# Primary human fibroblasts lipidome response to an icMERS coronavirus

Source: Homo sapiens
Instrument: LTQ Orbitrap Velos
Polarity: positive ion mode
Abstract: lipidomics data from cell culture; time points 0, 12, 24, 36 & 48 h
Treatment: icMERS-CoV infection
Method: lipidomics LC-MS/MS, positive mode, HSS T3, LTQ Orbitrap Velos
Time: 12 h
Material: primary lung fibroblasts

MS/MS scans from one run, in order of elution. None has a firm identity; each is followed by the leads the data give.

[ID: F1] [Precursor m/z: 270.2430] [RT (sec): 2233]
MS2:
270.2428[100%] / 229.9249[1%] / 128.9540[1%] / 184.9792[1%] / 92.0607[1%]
Best ion formula, uncertain: C16H32NO2+.

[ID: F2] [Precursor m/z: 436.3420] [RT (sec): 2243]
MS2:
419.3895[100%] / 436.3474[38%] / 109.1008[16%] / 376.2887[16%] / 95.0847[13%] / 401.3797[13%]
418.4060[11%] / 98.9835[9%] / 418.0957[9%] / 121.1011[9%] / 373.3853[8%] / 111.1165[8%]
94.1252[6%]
Best ion formula, uncertain: C26H46NO4+. Much of the strong signal is not assigned to this ion.

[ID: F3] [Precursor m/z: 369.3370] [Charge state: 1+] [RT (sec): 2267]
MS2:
369.3362[100%] C23H45O3+ precursor / 324.3258[22%] / 313.3100[9%] C20H41O2+ (C3H4O lost) / 95.0852[8%] C7H11+ / 109.1010[6%] C8H13+ / 97.1008[5%] C7H13+
123.1167[3%] C9H15+ / 111.1169[3%] C8H15+ / 137.1321[2%] C10H17+ / 327.0775[1%] / 295.3011[1%] / 103.0754[1%] C5H11O2+
125.1324[1%] C9H17+ / 151.1479[1%] / 173.1547[1%]
The ion is C23H45O3+.

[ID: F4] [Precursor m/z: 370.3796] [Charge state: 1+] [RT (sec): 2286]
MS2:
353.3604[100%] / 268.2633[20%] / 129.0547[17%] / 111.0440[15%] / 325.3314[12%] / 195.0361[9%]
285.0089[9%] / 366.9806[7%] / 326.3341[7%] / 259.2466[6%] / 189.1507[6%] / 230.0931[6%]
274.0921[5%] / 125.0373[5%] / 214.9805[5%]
Low-mass fragments fit 129.0547 C6H9O3+, 111.0440 C6H7O2+.

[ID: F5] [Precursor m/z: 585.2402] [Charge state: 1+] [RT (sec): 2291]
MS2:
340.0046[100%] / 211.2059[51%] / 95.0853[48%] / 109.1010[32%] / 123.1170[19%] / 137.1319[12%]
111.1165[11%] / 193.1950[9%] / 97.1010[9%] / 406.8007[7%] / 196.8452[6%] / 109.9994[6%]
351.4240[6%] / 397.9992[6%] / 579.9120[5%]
Low-mass fragments fit 137.1319 C10H17+, 123.1170 C9H15+, 111.1165 C8H15+, 109.1010 C8H13+, 97.1010 C7H13+, 95.0853 C7H11+.

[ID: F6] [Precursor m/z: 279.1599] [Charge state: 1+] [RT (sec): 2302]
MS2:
149.0233[100%] C8H5O3+ / 201.0466[16%] / 103.9934[8%] / 141.9411[7%] / 173.9535[7%] / 239.0449[7%]
103.8947[6%]
C16H23O4+; most likely C16H22O4 as [M+H]+. No structure assigned. Likely class: Benzene and substituted derivatives. A better scan would help confirm this.
Ranked candidates for C16H22O4 [M+H]+: Dibutyl phthalate, CCCCOC(=O)c1ccccc1C(=O)OCCCC (0.30); Diisobutyl phthalate, CC(C)COC(=O)c1ccccc1C(=O)OCC(C)C (0.05); Octyl hydrogen phthalate, CCCCCCCCOC(=O)c1ccccc1C(=O)O (0.04); not listed (0.61)

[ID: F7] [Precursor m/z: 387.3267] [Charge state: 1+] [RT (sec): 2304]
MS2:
201.1275[100%] C14H17O+ / 387.3254[82%] C26H43O2+ precursor / 173.0960[22%] C12H13O+ / 331.1457[6%] / 219.1380[6%] C14H19O2+ / 177.0908[4%] C11H13O2+
Best ion formula, uncertain: C26H43O2+.

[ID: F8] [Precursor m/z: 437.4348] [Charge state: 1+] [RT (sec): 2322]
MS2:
109.1011[100%] C8H13+ / 123.1169[69%] C9H15+ / 97.1010[60%] C7H13+ / 95.0852[52%] C7H11+ / 111.1168[51%] C8H15+ / 151.1481[49%] C11H19+
137.1324[36%] C10H17+ / 125.1323[16%] C9H17+ / 381.2920[14%] / 191.1799[14%] C14H23+ / 149.1326[13%] C11H17+ / 127.1123[13%] C8H15O+
165.1629[10%] C12H21+ / 135.1165[9%] C10H15+ / 325.2323[8%] / 121.1009[7%] C9H13+ / 177.1651[6%] / 193.1950[5%] C14H25+
290.2592[5%] / 407.9446[4%] / 149.0735[4%] / 179.0690[4%] / 163.1535[4%] / 306.7458[4%]
320.2384[4%] / 339.9152[4%]
C29H57O2+; most likely C29H56O2 as [M+H]+. No structure assigned.

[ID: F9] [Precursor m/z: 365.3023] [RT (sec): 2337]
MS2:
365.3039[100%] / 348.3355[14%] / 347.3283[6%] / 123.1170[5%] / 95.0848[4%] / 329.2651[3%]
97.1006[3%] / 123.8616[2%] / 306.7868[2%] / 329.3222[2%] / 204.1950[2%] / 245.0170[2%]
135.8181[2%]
Low-mass fragments fit 123.1170 C9H15+, 97.1006 C7H13+, 95.0848 C7H11+.

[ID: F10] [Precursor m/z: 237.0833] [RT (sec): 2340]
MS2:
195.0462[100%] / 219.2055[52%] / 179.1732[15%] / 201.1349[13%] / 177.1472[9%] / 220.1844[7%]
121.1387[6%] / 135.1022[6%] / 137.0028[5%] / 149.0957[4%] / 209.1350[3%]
Reads as calcium adduct ion (CaC8H21O3S+). A better scan would help confirm this.

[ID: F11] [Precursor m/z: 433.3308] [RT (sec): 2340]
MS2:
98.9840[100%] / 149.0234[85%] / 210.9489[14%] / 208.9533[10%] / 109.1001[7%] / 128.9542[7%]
Best ion formula, uncertain: C27H45O4+.

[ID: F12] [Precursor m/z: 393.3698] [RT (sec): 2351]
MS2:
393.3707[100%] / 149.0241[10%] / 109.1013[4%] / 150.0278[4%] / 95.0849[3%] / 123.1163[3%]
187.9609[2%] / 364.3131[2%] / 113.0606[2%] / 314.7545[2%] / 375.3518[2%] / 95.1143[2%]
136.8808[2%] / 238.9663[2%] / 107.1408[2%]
Low-mass fragments fit 123.1163 C9H15+, 109.1013 C8H13+, 95.0849 C7H11+.

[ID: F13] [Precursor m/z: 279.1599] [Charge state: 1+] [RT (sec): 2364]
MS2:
149.0235[100%] C8H5O3+ / 166.9912[8%] / 111.8860[8%] / 237.2356[8%] / 226.8490[8%] / 239.1562[8%]
241.1826[7%] / 124.8576[7%] / 226.8698[7%]
C16H23O4+; most likely C16H22O4 as [M+H]+. No structure assigned. A better scan would help confirm this.
Ranked candidates for C16H22O4 [M+H]+: Dibutyl phthalate, CCCCOC(=O)c1ccccc1C(=O)OCCCC (0.24); Diisobutyl phthalate, CC(C)COC(=O)c1ccccc1C(=O)OCC(C)C (0.06); Octyl hydrogen phthalate, CCCCCCCCOC(=O)c1ccccc1C(=O)O (0.05); not listed (0.65)

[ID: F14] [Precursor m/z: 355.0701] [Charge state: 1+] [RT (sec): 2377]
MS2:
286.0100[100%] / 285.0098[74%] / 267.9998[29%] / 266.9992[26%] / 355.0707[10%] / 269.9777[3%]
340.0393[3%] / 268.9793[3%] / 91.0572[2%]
Likely siloxane background ion. A better scan would help confirm this.

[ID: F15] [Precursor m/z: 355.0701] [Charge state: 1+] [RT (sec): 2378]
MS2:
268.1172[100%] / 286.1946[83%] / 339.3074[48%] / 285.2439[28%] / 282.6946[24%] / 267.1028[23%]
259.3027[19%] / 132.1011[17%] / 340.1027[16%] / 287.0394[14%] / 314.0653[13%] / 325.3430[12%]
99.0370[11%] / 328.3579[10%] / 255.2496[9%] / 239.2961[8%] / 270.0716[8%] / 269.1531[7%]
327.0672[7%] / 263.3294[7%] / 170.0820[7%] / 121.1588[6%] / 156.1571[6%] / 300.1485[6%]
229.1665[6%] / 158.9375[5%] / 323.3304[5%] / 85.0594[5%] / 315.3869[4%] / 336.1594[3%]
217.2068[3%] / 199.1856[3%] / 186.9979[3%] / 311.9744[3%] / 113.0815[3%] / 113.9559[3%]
Likely siloxane background ion. A better scan would help confirm this.

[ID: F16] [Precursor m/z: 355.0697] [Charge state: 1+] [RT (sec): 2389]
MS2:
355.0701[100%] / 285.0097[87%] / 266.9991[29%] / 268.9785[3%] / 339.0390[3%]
Likely siloxane background ion.
